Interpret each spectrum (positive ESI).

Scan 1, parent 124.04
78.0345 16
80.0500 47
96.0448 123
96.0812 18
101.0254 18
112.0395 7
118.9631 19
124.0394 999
By mass alone: 96.0448 C5H6NO+, 80.0500 C5H6N+, 78.0345 C5H4N+. Observed at 1.2 min.

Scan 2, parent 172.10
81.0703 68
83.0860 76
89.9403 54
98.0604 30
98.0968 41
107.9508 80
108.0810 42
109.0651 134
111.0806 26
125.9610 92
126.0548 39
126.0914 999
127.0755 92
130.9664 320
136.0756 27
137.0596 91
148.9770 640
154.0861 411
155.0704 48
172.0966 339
No confident match or formula. Observed at 1.3 min.

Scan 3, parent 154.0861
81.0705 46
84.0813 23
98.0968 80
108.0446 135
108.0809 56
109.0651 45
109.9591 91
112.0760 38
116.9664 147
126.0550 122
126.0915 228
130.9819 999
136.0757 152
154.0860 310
By mass alone: 136.0757 C8H10NO+, 126.0915 C7H12NO+, 126.0550 C6H8NO2+, 108.0809 C7H10N+, 108.0446 C6H6NO+, 98.0968 C6H12N+. Observed at 1.4 min.

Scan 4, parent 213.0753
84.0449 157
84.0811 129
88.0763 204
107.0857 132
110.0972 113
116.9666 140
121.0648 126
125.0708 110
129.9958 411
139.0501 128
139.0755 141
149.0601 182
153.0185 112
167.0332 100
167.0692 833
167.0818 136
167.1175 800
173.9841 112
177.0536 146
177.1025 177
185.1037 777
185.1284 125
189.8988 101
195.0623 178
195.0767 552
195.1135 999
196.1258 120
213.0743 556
By mass alone: 167.0818 C8H11N2O2+, 139.0501 C6H7N2O2+, 121.0648 C8H9O+, 107.0857 C8H11+, 84.0449 C4H6NO+. Observed at 1.4 min.

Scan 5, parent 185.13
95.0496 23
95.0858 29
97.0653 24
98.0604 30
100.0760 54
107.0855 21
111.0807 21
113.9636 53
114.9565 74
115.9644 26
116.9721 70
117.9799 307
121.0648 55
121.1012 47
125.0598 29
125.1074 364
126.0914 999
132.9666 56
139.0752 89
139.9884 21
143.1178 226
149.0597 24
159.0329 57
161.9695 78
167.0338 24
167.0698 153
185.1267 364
By mass alone: 143.1178 C7H15N2O+, 126.0914 C7H12NO+, 125.1074 C7H13N2+, 100.0760 C5H10NO+. Observed at 1.5 min.

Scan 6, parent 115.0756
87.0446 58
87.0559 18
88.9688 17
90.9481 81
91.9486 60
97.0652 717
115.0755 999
By mass alone: 97.0652 C6H9O+, 87.0446 C4H7O2+. Observed at 1.5 min.

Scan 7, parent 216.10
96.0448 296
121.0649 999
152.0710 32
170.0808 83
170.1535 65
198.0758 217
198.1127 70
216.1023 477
By mass alone: 121.0649 C8H9O+, 96.0448 C5H6NO+. Observed at 1.5 min.

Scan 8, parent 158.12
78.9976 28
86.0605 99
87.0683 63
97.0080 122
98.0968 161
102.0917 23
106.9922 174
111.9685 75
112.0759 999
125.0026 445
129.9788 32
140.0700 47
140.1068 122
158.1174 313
By mass alone: 86.0605 C4H8NO+. Observed at 1.6 min.

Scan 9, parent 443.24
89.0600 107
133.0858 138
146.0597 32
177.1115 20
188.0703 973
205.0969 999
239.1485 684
By mass alone: 133.0858 C6H13O3+, 89.0600 C4H9O2+. Observed at 1.8 min.

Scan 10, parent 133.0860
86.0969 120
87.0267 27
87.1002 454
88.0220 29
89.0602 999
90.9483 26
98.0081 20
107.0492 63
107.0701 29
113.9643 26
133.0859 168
By mass alone: 89.0602 C4H9O2+. Observed at 1.9 min.

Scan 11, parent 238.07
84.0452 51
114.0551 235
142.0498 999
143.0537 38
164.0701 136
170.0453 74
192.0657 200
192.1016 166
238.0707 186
By mass alone: 142.0498 C6H8NO3+, 114.0551 C5H8NO2+. Observed at 1.9 min.

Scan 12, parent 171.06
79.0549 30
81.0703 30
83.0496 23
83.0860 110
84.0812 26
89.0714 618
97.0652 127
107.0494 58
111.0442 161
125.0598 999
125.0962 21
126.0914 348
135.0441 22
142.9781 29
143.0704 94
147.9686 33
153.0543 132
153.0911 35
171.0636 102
By mass alone: 107.0494 C7H7O+, 97.0652 C6H9O+, 83.0860 C6H11+. Observed at 2.0 min.

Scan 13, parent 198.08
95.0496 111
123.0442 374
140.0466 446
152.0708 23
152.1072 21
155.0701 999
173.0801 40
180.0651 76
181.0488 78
No annotation. Observed at 2.0 min.

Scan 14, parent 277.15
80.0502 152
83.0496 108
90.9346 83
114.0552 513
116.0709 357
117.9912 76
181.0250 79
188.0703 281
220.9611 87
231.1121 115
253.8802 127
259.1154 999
By mass alone: 116.0709 C5H10NO2+, 114.0552 C5H8NO2+, 80.0502 C5H6N+. Observed at 2.0 min.

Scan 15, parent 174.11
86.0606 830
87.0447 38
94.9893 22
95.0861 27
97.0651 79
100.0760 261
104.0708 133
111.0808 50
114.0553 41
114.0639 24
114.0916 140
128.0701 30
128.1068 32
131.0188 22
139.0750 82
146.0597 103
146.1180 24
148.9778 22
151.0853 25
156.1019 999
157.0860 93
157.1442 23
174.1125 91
By mass alone: 104.0708 C4H10NO2+, 100.0760 C5H10NO+. Observed at 2.1 min.

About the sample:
Organism: Homo sapiens
Acquired on: Q Exactive
Run details: method: Q Exactive; material: feces
Dataset: AMG SeedGrant
Keywords: fecal, American gut, uk gut
